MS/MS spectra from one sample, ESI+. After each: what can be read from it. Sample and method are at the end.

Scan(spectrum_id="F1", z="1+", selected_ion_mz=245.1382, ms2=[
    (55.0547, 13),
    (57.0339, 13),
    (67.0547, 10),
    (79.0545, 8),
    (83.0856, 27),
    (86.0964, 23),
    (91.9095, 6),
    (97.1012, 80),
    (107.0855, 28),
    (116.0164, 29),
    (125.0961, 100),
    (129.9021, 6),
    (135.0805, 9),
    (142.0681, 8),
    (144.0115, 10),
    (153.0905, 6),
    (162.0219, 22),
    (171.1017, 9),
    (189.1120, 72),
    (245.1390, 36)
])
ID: Neutral losses: C6H10O5 to 83.0856. Low-mass fragments fit 171.1017 C9H15O3+, 125.0961 C8H13O+, 107.0855 C8H11+, 97.1012 C7H13+, 86.0964 C5H12N+, 83.0856 C6H11+, 79.0545 C6H7+, 67.0547 C5H7+, 57.0339 C3H5O+, 55.0547 C4H7+. Observed at 3.2 min.

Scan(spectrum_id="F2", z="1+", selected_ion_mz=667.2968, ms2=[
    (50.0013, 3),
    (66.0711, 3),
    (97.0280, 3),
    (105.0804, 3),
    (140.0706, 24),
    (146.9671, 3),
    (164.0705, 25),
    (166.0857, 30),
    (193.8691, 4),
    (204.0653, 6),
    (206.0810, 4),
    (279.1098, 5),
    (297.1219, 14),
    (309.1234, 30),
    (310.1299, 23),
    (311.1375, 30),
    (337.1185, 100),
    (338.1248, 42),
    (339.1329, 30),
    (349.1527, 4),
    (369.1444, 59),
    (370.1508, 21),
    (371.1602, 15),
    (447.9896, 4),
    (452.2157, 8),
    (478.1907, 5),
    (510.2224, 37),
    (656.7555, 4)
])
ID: Tentative composition C34H43N4O10+. Confidence 0.72. Observed at 3.2 min.
Peak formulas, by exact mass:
  510.2224 = C27H32N3O7+ (loss of C7H11NO3)
  371.1602 = C20H23N2O5+
  370.1508 = C17H24NO8+
  369.1444 = C20H21N2O5+
  339.1329 = C19H19N2O4+
  337.1185 = C19H17N2O4+
  311.1375 = C15H21NO6+•
  310.1299 = C15H20NO6+
  309.1234 = C18H17N2O3+
  297.1219 = C14H19NO6+•
  206.0810 = C11H12NO3+
  204.0653 = C11H10NO3+
  166.0857 = C9H12NO2+
  164.0705 = C9H10NO2+
  140.0706 = C7H10NO2+

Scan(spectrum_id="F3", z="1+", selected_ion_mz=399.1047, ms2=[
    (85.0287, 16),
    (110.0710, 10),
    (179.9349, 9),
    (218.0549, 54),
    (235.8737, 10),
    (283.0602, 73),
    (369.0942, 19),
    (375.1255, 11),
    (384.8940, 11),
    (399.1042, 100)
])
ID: Tentative composition C19H20NaO8+. Confidence 0.65. Observed at 3.2 min.
Peak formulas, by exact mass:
  399.1042 = C19H20NaO8+ (precursor)
  369.0942 = C18H18NaO7+ (loss of CH2O)
  283.0602 = C16H11O5+ (loss of C3H9NaO3)
  218.0549 = C10H11NaO4+•
  85.0287 = C4H5O2+

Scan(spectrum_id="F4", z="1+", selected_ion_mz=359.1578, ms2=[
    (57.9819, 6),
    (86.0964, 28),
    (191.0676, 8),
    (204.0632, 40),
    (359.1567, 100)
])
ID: Tentative composition C17H24N2NaO5+. Confidence 0.81. Observed at 3.2 min.
Peak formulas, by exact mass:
  359.1567 = C17H24N2NaO5+ (precursor)
  204.0632 = C9H11NNaO3+ (loss of C8H13NO2)
  191.0676 = C9H12NaO3+ (loss of C8H12N2O2)
  86.0964 = C5H12N+

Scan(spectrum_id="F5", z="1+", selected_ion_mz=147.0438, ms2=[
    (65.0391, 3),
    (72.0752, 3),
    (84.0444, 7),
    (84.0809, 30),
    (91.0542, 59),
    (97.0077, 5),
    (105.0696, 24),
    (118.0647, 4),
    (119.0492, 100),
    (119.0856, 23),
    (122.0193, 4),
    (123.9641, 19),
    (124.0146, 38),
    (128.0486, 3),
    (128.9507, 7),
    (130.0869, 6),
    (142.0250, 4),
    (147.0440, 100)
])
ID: Neutral losses: CO to 119.0492. Low-mass fragments fit 91.0542 C7H7+, 84.0809 C5H10N+, 84.0444 C4H6NO+. Observed at 3.2 min.

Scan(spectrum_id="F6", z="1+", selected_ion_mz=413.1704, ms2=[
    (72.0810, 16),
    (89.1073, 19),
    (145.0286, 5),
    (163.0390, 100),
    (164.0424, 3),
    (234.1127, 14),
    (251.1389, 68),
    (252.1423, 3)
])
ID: Tentatively Dicaffeoylputrescine, O=C(C=Cc1ccc(O)c(O)c1)NCCCCNC(=O)C=Cc1ccc(O)c(O)c1 (C22H24N2O6, [M+H]+). Confidence 0.65. Observed at 3.2 min.
Peak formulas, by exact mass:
  251.1389 = C13H19N2O3+ (loss of C9H6O3)
  234.1127 = C13H16NO3+ (loss of C9H9NO3)
  163.0390 = C9H7O3+
  145.0286 = C9H5O2+
  89.1073 = C4H13N2+
  72.0810 = C4H10N+
Candidates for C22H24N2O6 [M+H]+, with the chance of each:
  Dicaffeoylputrescine, O=C(C=Cc1ccc(O)c(O)c1)NCCCCNC(=O)C=Cc1ccc(O)c(O)c1, p=0.65
  none of these, p=0.35

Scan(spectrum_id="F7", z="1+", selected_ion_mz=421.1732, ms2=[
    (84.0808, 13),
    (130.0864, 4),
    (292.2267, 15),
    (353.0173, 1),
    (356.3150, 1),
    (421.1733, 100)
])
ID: C22H26N2NaO5+; most likely C22H26N2O5 as [M+Na]+. No structure assigned. Class: Cinnamic acids and derivatives. This ion alone may not settle the call. Confidence 0.90. Observed at 3.2 min.
Peak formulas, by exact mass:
  421.1733 = C22H26N2NaO5+ (precursor)
  130.0864 = C6H12NO2+
  84.0808 = C5H10N+

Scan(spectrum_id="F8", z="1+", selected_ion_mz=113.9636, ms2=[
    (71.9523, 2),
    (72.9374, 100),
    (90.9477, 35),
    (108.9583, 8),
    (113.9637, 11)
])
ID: Likely iron adduct ion: FeC2H4NO+. Confidence 0.97. Observed at 3.2 min.

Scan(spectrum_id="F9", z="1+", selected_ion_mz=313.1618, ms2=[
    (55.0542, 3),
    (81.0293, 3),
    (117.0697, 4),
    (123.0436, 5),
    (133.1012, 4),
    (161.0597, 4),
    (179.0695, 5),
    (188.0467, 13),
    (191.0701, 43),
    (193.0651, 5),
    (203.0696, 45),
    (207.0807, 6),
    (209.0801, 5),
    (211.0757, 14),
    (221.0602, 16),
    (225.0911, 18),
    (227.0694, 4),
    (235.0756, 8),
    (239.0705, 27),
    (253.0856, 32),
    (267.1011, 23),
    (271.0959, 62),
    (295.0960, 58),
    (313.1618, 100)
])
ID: Low-mass fragments fit 133.1012 C10H13+, 117.0697 C9H9+, 55.0542 C4H7+. Observed at 3.2 min.

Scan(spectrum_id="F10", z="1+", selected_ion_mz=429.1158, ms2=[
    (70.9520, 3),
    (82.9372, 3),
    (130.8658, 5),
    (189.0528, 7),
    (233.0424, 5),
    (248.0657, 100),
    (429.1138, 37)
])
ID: Tentative composition C20H22NaO9+. Confidence 0.65. Observed at 3.2 min.
Peak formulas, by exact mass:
  429.1138 = C20H22NaO9+ (precursor)
  248.0657 = C11H13NaO5+•
  233.0424 = C10H10NaO5+ (loss of C10H12O4)
  189.0528 = C9H10NaO3+

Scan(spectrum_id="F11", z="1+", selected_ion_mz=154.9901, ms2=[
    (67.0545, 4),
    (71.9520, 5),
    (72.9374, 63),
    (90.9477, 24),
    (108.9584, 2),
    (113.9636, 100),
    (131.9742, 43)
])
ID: Likely inorganic or metal-containing ion. Confidence 0.80. Observed at 3.3 min.

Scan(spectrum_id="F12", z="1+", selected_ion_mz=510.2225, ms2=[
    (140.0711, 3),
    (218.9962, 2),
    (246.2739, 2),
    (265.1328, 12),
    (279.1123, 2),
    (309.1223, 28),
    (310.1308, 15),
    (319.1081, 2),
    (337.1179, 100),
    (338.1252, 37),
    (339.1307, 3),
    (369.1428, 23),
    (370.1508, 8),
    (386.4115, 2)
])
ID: Ranked ion formulas (unconfirmed): C27H32N3O7+ (score 0.27, explains 85%). Observed at 3.3 min.

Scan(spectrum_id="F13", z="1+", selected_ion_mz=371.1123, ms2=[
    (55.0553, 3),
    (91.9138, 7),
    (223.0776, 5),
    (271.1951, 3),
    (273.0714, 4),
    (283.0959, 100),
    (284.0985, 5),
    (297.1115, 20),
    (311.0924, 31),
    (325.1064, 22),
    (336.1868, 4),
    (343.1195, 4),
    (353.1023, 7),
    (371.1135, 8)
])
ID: C20H19O7+; most likely C20H18O7 as [M+H]+. No structure assigned. Confidence 0.85. Observed at 3.3 min.
Peak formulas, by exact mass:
  371.1135 = C20H19O7+ (precursor)
  353.1023 = C20H17O6+ (loss of H2O)
  325.1064 = C19H17O5+ (loss of CH2O2)
  311.0924 = C18H15O5+ (loss of C2H4O2)
  297.1115 = C18H17O4+ (loss of C2H2O3)
  283.0959 = C17H15O4+ (loss of C3H4O3)

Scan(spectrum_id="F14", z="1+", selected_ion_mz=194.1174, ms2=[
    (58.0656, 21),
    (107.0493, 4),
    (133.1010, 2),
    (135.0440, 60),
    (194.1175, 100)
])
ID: Tentatively (4-carboxyphenyl)methyl-trimethylazanium, C[N+](C)(C)Cc1ccc(C(=O)O)cc1 (C11H16NO2, [M]+). Confidence 0.58. Observed at 3.3 min.
Peak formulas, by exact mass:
  194.1175 = C11H16NO2+ (precursor)
  135.0440 = C8H7O2+ (loss of C3H9N)
  107.0493 = C7H7O+ (loss of C4H9NO)
  58.0656 = C3H8N+ (loss of C8H8O2)
Candidates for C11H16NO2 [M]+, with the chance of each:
  (4-carboxyphenyl)methyl-trimethylazanium, C[N+](C)(C)Cc1ccc(C(=O)O)cc1, p=0.58
  (3-carboxyphenyl)methyl-trimethylazanium, C[N+](C)(C)Cc1cccc(C(=O)O)c1, p=0.06
  none of these, p=0.36

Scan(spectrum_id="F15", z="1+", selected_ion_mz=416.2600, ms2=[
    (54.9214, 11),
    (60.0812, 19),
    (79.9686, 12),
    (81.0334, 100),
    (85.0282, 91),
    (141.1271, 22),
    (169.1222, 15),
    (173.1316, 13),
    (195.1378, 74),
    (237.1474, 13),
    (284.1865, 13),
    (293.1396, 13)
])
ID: Low-mass fragments fit 169.1222 C10H17O2+, 85.0282 C4H5O2+, 81.0334 C5H5O+, 60.0812 C3H10N+. Observed at 3.3 min.

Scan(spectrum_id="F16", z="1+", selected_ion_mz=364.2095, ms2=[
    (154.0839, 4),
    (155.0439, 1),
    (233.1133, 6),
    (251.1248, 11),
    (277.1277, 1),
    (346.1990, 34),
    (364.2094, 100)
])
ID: C18H31NNaO5+; most likely C18H31NO5 as [M+Na]+. No structure assigned. Confidence 0.80. Observed at 3.3 min.
Peak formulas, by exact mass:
  364.2094 = C18H31NNaO5+ (precursor)
  346.1990 = C18H29NNaO4+ (loss of H2O)
  251.1248 = C12H20NaO4+ (loss of C6H11NO)
  154.0839 = C6H13NNaO2+

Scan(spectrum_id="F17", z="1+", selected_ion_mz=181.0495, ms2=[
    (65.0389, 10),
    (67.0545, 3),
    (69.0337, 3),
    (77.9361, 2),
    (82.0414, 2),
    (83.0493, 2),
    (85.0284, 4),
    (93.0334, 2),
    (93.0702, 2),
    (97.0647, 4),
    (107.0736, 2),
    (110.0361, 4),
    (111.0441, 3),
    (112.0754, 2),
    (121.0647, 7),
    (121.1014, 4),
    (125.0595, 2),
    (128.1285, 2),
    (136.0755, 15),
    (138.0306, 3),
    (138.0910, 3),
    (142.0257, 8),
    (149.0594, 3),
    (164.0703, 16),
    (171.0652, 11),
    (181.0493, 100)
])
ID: The ion is C9H9O4+. Observed at 3.3 min.

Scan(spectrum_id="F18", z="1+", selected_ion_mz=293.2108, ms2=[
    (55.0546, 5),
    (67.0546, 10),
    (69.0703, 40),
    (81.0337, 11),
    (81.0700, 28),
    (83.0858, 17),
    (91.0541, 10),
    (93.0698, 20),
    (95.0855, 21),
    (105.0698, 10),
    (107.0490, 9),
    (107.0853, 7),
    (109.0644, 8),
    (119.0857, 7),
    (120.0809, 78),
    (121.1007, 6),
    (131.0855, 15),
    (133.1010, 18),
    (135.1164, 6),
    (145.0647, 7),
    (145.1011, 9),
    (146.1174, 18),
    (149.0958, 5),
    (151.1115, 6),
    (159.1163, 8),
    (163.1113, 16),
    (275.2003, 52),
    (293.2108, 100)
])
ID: Neutral losses: H2O to 275.2003. Low-mass fragments fit 159.1163 C12H15+, 145.1011 C11H13+, 135.1164 C10H15+, 133.1010 C10H13+, 131.0855 C10H11+, 121.1007 C9H13+, 119.0857 C9H11+, 107.0853 C8H11+, 107.0490 C7H7O+, 105.0698 C8H9+, 95.0855 C7H11+, 93.0698 C7H9+, 91.0541 C7H7+, 83.0858 C6H11+, 81.0700 C6H9+, 81.0337 C5H5O+, 69.0703 C5H9+, 67.0546 C5H7+, 55.0546 C4H7+. Observed at 3.4 min.

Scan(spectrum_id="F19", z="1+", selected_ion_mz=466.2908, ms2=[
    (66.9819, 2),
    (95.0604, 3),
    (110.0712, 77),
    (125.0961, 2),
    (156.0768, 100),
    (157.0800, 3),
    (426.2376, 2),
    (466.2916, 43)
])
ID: Tentative composition C24H40N3O6+. Confidence 0.64. Observed at 3.4 min.
Peak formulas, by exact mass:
  466.2916 = C24H40N3O6+ (precursor)
  156.0768 = C6H10N3O2+
  110.0712 = C5H8N3+

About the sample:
Source: Mus musculus
Instrument: Q Exactive
Preparation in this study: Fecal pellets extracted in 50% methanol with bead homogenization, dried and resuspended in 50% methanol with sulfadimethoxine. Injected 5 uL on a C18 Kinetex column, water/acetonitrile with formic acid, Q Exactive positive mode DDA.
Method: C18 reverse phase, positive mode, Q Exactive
Latitude and longitude as deposited: 40.10 N, 107.25 W
Time: day -1
Material: feces
Treatment: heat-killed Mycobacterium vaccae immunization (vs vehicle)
Social defeat: SHC
Strain: C57BL/6N
Setting: normal light:dark cycle
Title: ONR Primary - Stool
Repository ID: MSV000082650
